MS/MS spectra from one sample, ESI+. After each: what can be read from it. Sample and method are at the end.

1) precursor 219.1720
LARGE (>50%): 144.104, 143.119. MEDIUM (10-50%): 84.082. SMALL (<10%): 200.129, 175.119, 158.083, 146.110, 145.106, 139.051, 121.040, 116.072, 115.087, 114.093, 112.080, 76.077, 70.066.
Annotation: Small ions: 84.082 C5H10N+. Commonly read as 84.082 (lysine or pipecolate immonium), though other structures fit. Candidate ion formulas, none certain: C10H23N2O3+ (71% of fragment height). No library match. RT = 0.3 min

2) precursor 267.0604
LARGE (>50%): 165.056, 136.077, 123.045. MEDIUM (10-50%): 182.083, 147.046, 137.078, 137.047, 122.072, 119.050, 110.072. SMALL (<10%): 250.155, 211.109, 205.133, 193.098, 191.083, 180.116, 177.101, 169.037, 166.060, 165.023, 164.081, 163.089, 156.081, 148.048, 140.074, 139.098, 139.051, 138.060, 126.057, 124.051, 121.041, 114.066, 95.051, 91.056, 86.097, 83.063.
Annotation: Small ions: 126.057 C6H8NO2+, 95.051 C6H7O+. No confident formula. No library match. RT = 0.3 min

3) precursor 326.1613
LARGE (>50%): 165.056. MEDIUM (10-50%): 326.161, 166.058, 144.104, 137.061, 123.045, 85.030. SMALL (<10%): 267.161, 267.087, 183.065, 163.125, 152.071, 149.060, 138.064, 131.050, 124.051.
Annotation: Ion C16H24NO6+, likely [M+H]+ of C16H23NO6; structure open. RT = 1.4 min.
Fragment ions: 85.030 C4H5O2+ | 123.045 C7H7O2+ | 131.050 C9H7O+ | 137.061 C8H9O2+ | 144.104 C7H14NO2+ | 165.056 C9H9O3+ | 267.087 C13H15O6+ (loss of C3H9N) | 326.161 precursor
Possible structures for C16H23NO6 [M+H]+ (probability): C[N+](C)(C)CC(CC(=O)[O-])OC(=O)CCc1cc(O)cc(O)c1 (in silico) (13%) | other (87%)

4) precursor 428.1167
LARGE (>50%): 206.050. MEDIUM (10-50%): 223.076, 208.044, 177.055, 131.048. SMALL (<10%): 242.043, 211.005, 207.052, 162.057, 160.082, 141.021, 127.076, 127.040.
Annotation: Candidate ion formulas, none certain: C20H23NNaO6S+ (100% of fragment height). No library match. RT = 1.8 min

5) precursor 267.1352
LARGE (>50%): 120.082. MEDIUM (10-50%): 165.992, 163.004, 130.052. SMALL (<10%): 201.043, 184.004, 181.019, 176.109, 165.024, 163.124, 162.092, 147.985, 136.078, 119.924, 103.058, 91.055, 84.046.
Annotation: Best ion formula, uncertain: C13H19N2O4+. RT = 1.9 min.
Fragment ions: 84.046 C4H6NO+ | 91.055 C7H7+ | 120.082 C8H10N+ | 130.052 C5H8NO3+ | 136.078 C8H10NO+ | 162.092 C10H12NO+ | 163.124 C10H15N2+ | 176.109 C11H14NO+ (loss of C2H5NO3)

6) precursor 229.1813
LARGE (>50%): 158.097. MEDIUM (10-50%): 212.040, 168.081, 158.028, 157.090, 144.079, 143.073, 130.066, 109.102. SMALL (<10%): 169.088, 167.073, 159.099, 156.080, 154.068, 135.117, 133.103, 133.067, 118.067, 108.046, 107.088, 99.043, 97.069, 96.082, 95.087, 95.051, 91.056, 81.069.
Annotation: Best ion formula, uncertain: C13H25O3+. The call may need more than this one scan. Some main peaks are unassigned, so the spectrum may be mixed. RT = 2.2 min

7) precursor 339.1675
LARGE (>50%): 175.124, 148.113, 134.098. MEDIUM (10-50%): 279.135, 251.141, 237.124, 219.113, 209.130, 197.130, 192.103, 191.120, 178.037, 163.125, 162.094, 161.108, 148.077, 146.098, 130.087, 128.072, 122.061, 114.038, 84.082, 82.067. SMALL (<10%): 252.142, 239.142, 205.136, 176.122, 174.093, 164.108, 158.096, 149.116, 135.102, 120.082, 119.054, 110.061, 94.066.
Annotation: Small ions: 148.113 C10H14N+, 146.098 C10H12N+, 134.098 C9H12N+, 120.082 C8H10N+, 94.066 C6H8N+, 84.082 C5H10N+, 82.067 C5H8N+. Commonly read as 84.082 (lysine or pipecolate immonium), though other structures fit. Candidate ion formulas, none certain: C15H23N4O5+ (94% of fragment height). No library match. RT = 2.6 min

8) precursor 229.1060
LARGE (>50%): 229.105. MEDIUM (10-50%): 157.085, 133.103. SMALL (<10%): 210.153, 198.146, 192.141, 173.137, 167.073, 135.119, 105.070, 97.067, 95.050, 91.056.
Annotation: Small ions: 91.056 C7H7+. Commonly read as 91.056 (benzyl or tropylium), though other structures fit. No confident formula. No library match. RT = 2.7 min

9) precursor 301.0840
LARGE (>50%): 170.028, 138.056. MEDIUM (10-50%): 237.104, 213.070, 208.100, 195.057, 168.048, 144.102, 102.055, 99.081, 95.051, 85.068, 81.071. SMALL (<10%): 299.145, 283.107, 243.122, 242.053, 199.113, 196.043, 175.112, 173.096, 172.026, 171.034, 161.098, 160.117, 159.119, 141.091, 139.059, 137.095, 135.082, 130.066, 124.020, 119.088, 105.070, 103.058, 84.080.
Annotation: Small ions: 130.066 C9H8N+, 102.055 C4H8NO2+, 95.051 C6H7O+, 84.080 C5H10N+, 81.071 C6H9+. No confident formula. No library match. RT = 2.8 min

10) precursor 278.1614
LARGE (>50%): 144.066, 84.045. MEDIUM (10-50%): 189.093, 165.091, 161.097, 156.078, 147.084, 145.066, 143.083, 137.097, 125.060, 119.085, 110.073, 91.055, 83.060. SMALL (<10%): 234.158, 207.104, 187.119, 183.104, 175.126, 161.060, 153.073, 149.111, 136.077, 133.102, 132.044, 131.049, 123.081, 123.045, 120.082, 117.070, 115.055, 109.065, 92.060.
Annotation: Best ion formula, uncertain: C12H24NO6+. This ion alone may not settle the call. RT = 3.0 min.
Fragment ions: 91.055 C7H7+ | 109.065 C7H9O+ | 115.055 C9H7+ | 117.070 C9H9+ | 119.085 C9H11+ | 123.045 C7H7O2+ | 123.081 C8H11O+ | 125.060 C7H9O2+ | 131.049 C9H7O+ | 133.102 C10H13+ | 137.097 C9H13O+ | 145.066 C10H9O+ | 161.060 C10H9O2+ | 161.097 C11H13O+ | 165.091 C10H13O2+ | 183.104 C10H15O3+ (loss of C2H9NO3) | 189.093 C12H13O2+ (loss of H11NO4) | 207.104 C12H15O3+ (loss of H9NO3)

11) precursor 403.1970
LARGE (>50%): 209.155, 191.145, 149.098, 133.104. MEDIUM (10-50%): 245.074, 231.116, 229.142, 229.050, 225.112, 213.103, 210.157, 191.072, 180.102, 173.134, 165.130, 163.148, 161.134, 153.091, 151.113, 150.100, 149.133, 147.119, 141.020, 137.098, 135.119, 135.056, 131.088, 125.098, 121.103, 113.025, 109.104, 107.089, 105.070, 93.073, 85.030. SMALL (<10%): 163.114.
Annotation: Ion C19H31O9+, likely [M+H]+ of C19H30O9; structure open. RT = 3.1 min.
Fragment ions: 85.030 C4H5O2+ | 105.070 C8H9+ | 113.025 C5H5O3+ | 121.103 C9H13+ | 125.098 C8H13O+ | 131.088 C10H11+ | 135.119 C10H15+ | 137.098 C9H13O+ | 141.020 C6H5O4+ | 147.119 C11H15+ | 149.098 C10H13O+ | 149.133 C11H17+ | 151.113 C10H15O+ | 153.091 C9H13O2+ | 161.134 C12H17+ | 163.114 C11H15O+ | 165.130 C11H17O+ | 173.134 C13H17+ | 191.072 C11H11O3+ | 191.145 C13H19O+ | 209.155 C13H21O2+ | 225.112 C12H17O4+

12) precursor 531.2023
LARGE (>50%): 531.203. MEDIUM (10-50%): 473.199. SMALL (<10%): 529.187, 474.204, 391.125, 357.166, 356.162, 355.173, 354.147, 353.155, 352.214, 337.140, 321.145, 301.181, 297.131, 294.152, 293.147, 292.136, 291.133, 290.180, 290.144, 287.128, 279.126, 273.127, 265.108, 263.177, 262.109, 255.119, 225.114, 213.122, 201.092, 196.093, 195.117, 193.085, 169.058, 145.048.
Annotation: Best ion formula, uncertain: C29H32NaO8+. RT = 3.2 min.
Fragment ions: 145.048 C4H10NaO4+ | 201.092 C13H13O2+ | 273.127 C18H18NaO+ | 531.203 precursor

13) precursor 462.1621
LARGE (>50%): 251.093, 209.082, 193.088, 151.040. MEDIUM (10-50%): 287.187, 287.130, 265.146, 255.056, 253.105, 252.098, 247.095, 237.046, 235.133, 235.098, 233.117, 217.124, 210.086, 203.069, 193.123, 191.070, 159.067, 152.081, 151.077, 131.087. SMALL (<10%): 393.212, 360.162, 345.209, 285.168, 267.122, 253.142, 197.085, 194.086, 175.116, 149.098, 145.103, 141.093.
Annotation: Best ion formula, uncertain: C19H28NO12+. RT = 3.2 min.
Fragment ions: 131.087 C10H11+ | 141.093 C8H13O2+ | 145.103 C11H13+ | 149.098 C10H13O+ | 151.040 C8H7O3+ | 151.077 C9H11O2+ | 159.067 C7H11O4+ | 191.070 C11H11O3+ | 193.088 C11H13O3+ | 193.123 C12H17O2+ | 209.082 C11H13O4+ | 217.124 C14H17O2+ | 233.117 C14H17O3+ | 235.098 C13H15O4+ | 235.133 C14H19O3+ | 251.093 C13H15O5+ | 265.146 C15H21O4+ | 287.130 C17H19O4+

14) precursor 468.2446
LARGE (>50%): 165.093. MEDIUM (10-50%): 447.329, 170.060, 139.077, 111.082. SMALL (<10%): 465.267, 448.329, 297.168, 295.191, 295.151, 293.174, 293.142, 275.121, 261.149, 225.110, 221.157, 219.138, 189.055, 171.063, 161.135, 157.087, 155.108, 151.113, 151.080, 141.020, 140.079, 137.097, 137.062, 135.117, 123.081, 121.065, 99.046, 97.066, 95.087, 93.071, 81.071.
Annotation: Best ion formula, uncertain: C20H38NO11+. This ion alone may not settle the call. RT = 3.4 min.
Fragment ions: 93.071 C7H9+ | 111.082 C7H11O+ | 123.081 C8H11O+ | 137.062 C8H9O2+ | 139.077 C8H11O2+ | 141.020 C6H5O4+ | 157.087 C8H13O3+ | 165.093 C10H13O2+ | 170.060 C11H8NO+ | 189.055 C11H9O3+ | 221.157 C14H21O2+ | 293.174 C17H25O4+

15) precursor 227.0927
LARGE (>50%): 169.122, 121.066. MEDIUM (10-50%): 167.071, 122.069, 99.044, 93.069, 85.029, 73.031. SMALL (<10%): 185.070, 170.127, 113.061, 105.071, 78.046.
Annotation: Best ion formula, uncertain: C11H15O5+. RT = 3.7 min.
Fragment ions: 85.029 C4H5O2+ | 99.044 C5H7O2+ | 105.071 C8H9+ | 113.061 C6H9O2+ | 121.066 C8H9O+ | 167.071 C9H11O3+ (loss of C2H4O2)

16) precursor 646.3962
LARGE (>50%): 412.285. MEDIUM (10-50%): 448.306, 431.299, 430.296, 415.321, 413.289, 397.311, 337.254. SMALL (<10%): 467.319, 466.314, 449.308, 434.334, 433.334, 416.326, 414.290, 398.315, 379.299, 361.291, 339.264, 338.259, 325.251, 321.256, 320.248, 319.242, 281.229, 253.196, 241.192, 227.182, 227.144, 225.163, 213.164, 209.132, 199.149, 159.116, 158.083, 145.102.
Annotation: Candidate ion formulas, none certain: C34H57NNaO9+ (100% of fragment height). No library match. RT = 4.5 min

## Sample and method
Species: Homo sapiens
Instrument: maXis
This injection: method: C18 RP-UHPLC, positive, Bruker maXis Impact; material: urine; clinical group: pregnant; treatment: after probiotic supplement
Dataset: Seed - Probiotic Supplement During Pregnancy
